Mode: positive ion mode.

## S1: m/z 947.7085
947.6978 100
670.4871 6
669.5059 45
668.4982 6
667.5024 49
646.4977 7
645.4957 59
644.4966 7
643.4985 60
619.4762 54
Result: Ion formula C61H96NaO6+; adduct and structure open. This scan alone may not settle the call. Retention time: 1563 s.

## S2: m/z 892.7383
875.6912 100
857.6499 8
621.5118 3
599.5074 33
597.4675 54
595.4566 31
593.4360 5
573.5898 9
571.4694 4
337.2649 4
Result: Tentative composition C57H98NO6+. Retention time: 1565 s.

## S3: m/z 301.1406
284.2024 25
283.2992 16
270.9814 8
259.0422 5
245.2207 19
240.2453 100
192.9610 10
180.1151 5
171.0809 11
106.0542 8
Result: Tentative composition C16H22NaO4+. This scan alone may not settle the call. Much of the strong signal is not assigned to this ion. Retention time: 1565 s.

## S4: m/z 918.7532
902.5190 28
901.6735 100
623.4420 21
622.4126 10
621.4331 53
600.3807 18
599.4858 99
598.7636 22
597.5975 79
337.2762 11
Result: Tentative composition C59H100NO6+. Retention time: 1571 s.

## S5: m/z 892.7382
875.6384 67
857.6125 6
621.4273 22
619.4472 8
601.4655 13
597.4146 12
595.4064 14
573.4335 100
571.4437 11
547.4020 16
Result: Tentative composition C57H98NO6+. Retention time: 1575 s.

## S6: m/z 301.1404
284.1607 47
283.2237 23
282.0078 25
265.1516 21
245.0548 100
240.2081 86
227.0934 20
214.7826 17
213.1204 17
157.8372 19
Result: Tentative composition C16H22NaO4+. This scan alone may not settle the call. Much of the strong signal is not assigned to this ion. Retention time: 1576 s.

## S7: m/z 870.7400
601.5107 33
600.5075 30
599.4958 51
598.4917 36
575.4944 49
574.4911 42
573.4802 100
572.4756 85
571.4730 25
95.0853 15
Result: By mass alone: 95.0853 C7H11+. Retention time: 1578 s.

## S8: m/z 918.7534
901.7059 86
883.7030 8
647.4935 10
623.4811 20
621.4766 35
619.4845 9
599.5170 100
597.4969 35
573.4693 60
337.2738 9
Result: Ion formula C59H100NO6+; adduct and structure open. Retention time: 1579 s.

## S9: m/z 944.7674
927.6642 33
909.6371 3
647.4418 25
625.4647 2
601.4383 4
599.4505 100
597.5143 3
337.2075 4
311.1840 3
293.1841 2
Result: Ion formula C61H102NO6+; adduct and structure open. This scan alone may not settle the call. Retention time: 1584 s.

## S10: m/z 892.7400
875.6765 62
647.4783 13
621.5059 6
601.4855 17 C41H63NO2+•
597.4644 8
595.4611 15 C38H61NO4+•
575.4508 10
573.4589 28
571.4460 12
547.4501 100 C38H59O2+
Result: Tentative composition C57H98NO6+. Retention time: 1584 s.

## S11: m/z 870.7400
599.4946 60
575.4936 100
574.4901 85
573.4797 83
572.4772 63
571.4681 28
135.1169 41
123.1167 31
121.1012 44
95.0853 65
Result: By mass alone: 135.1169 C10H15+, 123.1167 C9H15+, 121.1012 C9H13+, 95.0853 C7H11+. Retention time: 1586 s.

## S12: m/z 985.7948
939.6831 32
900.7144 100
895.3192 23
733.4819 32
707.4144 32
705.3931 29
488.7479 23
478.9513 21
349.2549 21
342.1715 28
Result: Tentative composition C63H105N2O6+. Another ion of the same compound would help confirm this. Retention time: 1589 s.

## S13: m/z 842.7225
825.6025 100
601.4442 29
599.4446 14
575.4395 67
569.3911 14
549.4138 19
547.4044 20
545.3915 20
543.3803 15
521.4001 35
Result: Tentative composition C53H96NO6+. Much of the strong signal is not assigned to this ion. Retention time: 1592 s.

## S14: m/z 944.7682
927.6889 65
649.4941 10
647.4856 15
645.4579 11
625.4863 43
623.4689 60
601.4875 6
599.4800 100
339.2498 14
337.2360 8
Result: Tentative composition C61H102NO6+. Retention time: 1593 s.

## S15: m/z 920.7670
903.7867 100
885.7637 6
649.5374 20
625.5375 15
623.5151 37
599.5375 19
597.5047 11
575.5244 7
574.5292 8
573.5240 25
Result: Tentative composition C59H102NO6+. This scan alone may not settle the call. Retention time: 1593 s.

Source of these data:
Source: Homo sapiens
Acquired on: LTQ Velos ETD
Clinical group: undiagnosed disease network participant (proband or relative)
Material: blood plasma
Method: LC-MS/MS lipidomics, positive mode
Study: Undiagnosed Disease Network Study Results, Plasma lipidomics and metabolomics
